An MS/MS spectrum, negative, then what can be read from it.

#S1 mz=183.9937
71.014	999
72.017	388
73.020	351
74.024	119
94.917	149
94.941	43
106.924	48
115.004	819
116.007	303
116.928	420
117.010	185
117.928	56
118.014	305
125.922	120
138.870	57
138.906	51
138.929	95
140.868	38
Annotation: No annotation. Observed at 2.6 min. CE 40.

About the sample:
Organism or sample type: Caenorhabditis elegans
Fraction: 4-4.5 min
Method: negative mode
Treatment: heat shock
Sample metadata: fractionation: fraction 4-4.5 min
Project: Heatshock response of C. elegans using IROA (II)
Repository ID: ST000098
